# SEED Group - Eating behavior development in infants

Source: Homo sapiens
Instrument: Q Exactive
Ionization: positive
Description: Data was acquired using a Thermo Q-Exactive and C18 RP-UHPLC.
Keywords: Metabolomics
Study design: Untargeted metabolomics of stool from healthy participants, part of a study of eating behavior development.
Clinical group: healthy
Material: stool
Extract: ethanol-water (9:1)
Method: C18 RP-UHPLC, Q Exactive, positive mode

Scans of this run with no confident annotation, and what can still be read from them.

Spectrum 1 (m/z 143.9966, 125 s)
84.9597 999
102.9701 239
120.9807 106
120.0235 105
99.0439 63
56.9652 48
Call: Likely inorganic or metal-containing ion. Confidence 0.80.

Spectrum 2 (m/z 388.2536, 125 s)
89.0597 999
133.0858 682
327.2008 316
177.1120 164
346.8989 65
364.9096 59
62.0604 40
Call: [M+NH4]+ of C16H34O9, probably Octaethylene glycol, OCCOCCOCCOCCOCCOCCOCCOCCO. Likely class: Organooxygen compounds. Confidence 0.88.
Ranked candidates for C16H34O9 [M+NH4]+: 88% Octaethylene glycol, OCCOCCOCCOCCOCCOCCOCCOCCO; 12% something else
Peak formulas, by exact mass: 89.0597 C4H9O2+; 177.1120 C8H17O4+; 327.2008 C14H31O8+ (loss of C2H7NO)

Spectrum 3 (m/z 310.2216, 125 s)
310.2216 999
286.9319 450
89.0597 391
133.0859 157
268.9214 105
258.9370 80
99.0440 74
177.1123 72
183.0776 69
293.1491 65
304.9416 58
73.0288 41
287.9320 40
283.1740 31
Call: Ion formula probably C14H32NO6+. A better scan would help confirm this.

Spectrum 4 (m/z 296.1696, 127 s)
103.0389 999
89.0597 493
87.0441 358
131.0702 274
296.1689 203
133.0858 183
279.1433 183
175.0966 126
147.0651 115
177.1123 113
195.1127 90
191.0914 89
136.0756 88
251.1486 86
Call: [M+NH4]+ of C12H22O7; best candidate, uncertain: 1,4,7,10,13,16-hexaoxacyclooctadecan-2-one, O=C1COCCOCCOCCOCCOCCO1. Confidence 0.65.
Ranked candidates for C12H22O7 [M+NH4]+: 65% 1,4,7,10,13,16-hexaoxacyclooctadecan-2-one, O=C1COCCOCCOCCOCCOCCO1; 35% something else
Peak formulas, by exact mass: 87.0441 C4H7O2+; 89.0597 C4H9O2+; 103.0389 C4H7O3+; 131.0702 C6H11O3+; 147.0651 C6H11O4+; 175.0966 C8H15O4+; 177.1123 C8H17O4+; 191.0914 C8H15O5+; 251.1486 C11H23O6+ (loss of CH3NO); 279.1433 C12H23O7+ (loss of NH3); 296.1689 C12H26NO7+ (precursor)

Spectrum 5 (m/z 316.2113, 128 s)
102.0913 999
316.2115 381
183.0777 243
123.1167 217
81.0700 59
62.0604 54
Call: C16H30NO5+; most likely C16H29NO5 as [M+H]+. No structure assigned. Likely class: Fatty Acyls. Confidence 0.89.
Ranked candidates for C16H29NO5 [M+H]+: 11% COC(=O)CCC(=O)OCCN1C(C)(C)CC(O)CC1(C)C; 3% CC1(C)CC(OC(=O)CCCC(=O)O)CC(C)(C)N1CCO (in silico); 3% COC(=O)CCC(=O)OC1CC(C)(C)N(CCO)C(C)(C)C1 (in silico); 83% something else
Peak formulas, by exact mass: 62.0604 C2H8NO+; 81.0700 C6H9+; 102.0913 C5H12NO+; 123.1167 C9H15+; 316.2115 C16H30NO5+ (precursor)

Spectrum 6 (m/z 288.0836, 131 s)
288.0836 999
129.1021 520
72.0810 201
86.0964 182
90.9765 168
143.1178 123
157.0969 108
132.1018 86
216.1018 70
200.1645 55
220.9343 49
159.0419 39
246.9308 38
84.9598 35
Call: Composition C13H15NNaO5+; not identified further.

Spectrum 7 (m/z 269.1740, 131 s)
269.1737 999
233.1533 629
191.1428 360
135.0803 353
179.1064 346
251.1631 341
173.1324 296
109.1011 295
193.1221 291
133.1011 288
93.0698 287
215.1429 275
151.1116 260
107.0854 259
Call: C15H25O4+; most likely C15H24O4 as [M+H]+. No structure assigned. Confidence 0.88.
Ranked candidates for C15H24O4 [M+H]+: 10% Deoxydihydro-artemisinin, CC1CCC2C(C)C(O)OC3OC4(C)CCC1C32O4; 3% CC1CCC2C(C)COC3OC4(C)CCC1C32OO4; 87% something else
Peak formulas, by exact mass: 93.0698 C7H9+; 107.0854 C8H11+; 109.1011 C8H13+; 135.0803 C9H11O+; 151.1116 C10H15O+; 173.1324 C13H17+ (loss of C2H8O4); 179.1064 C11H15O2+ (loss of C4H10O2); 191.1428 C13H19O+ (loss of C2H6O3); 193.1221 C12H17O2+ (loss of C3H8O2); 215.1429 C15H19O+ (loss of 3 H2O); 233.1533 C15H21O2+ (loss of 2 H2O); 251.1631 C15H23O3+ (loss of H2O); 269.1737 C15H25O4+ (precursor)

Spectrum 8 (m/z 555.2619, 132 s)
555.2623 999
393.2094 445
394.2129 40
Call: C22H44NaO14+; most likely C22H44O14 as [M+Na]+. No structure assigned. Confidence 0.78.
Ranked candidates for C22H44O14 [M+Na]+: 18% OCCOCCOCCOCCOCCOCCOCCOCCOC1OC(CO)C(O)C(O)C1O (in silico); 82% something else
Peak formulas, by exact mass: 393.2094 C16H34NaO9+; 555.2623 C22H44NaO14+ (precursor)

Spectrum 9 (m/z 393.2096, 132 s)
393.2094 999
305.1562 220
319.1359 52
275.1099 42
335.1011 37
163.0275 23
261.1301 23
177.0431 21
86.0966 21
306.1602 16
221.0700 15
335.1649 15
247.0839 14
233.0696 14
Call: C16H34NaO9+; most likely C16H34O9 as [M+Na]+. No structure assigned. Confidence 0.75.
Ranked candidates for C16H34O9 [M+Na]+: 9% Octaethylene glycol, OCCOCCOCCOCCOCCOCCOCCOCCO; 5% COCC(O)COCCOCCOCCOCCOCC(O)COC; 86% something else
Peak formulas, by exact mass: 261.1301 C10H22NaO6+; 275.1099 C10H20NaO7+; 305.1562 C12H26NaO7+ (loss of C4H8O2); 319.1359 C12H24NaO8+ (loss of C4H10O); 393.2094 C16H34NaO9+ (precursor)

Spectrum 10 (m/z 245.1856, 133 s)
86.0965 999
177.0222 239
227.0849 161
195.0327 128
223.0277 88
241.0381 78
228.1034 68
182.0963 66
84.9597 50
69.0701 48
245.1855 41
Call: Tentatively Leucylleucine, CC(C)CC(N)C(=O)NC(CC(C)C)C(=O)O or a related isomer (C12H24N2O3, [M+H]+). Likely class: Carboxylic acids and derivatives. Confidence 0.51.
Peak formulas, by exact mass: 69.0701 C5H9+; 86.0965 C5H12N+; 245.1855 C12H25N2O3+ (precursor)

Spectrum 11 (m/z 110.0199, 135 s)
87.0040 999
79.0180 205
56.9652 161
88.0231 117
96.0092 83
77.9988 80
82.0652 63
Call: Likely magnesium adduct ion: MgC2H4N3O+. A better scan would help confirm this. Confidence 0.89.

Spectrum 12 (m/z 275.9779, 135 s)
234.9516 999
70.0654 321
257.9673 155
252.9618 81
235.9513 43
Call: Likely inorganic or metal-containing ion. Confidence 0.80.

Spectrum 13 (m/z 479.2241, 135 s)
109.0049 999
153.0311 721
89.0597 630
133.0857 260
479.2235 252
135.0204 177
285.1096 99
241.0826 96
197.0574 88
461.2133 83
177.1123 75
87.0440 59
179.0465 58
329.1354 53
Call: C18H40O12P+; most likely C18H39O12P as [M+H]+. No structure assigned. Likely class: Organic phosphonic acids and derivatives. Confidence 0.89.
Ranked candidates for C18H39O12P [M+H]+: 16% O=P(O)(O)CCOCCOCCOCCOCCOCCOCCOCCOCCO (in silico); 10% tris[2-[2-(2-hydroxyethoxy)ethoxy]ethyl] phosphite, OCCOCCOCCOP(OCCOCCOCCO)OCCOCCOCCO; 74% something else
Peak formulas, by exact mass: 87.0440 C4H7O2+; 89.0597 C4H9O2+; 109.0049 C2H6O3P+; 135.0204 C4H8O3P+; 153.0311 C4H10O4P+; 177.1123 C8H17O4+; 179.0465 C6H12O4P+; 197.0574 C6H14O5P+; 241.0826 C8H18O6P+; 285.1096 C10H22O7P+; 329.1354 C12H26O8P+; 461.2133 C18H38O11P+ (loss of H2O); 479.2235 C18H40O12P+ (precursor)

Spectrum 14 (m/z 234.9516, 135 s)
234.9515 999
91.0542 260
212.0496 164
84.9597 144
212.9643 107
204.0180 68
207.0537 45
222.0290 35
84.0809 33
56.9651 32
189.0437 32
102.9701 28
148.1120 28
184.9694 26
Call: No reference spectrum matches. No formula scored well.

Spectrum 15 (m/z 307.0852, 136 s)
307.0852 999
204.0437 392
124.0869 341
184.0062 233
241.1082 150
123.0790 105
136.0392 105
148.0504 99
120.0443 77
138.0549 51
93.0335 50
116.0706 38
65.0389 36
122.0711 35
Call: [M+H]+ of C13H14N4O3S, probably Cc1cc(C)nc(NS(=O)(=O)c2ccc(NC=O)cc2)n1. Confidence 0.73.
Ranked candidates for C13H14N4O3S [M+H]+: 73% Cc1cc(C)nc(NS(=O)(=O)c2ccc(NC=O)cc2)n1; 27% something else
Peak formulas, by exact mass: 65.0389 C5H5+; 93.0335 C6H5O+; 116.0706 C5H10NO2+; 120.0443 C7H6NO+; 122.0711 C6H8N3+; 123.0790 C6H9N3+•; 124.0869 C6H10N3+; 136.0392 C7H6NO2+; 138.0549 C7H8NO2+; 148.0504 C7H6N3O+; 184.0062 C7H6NO3S+; 204.0437 C6H10N3O3S+; 241.1082 C13H13N4O+ (loss of H2O2S); 307.0852 C13H15N4O3S+ (precursor)
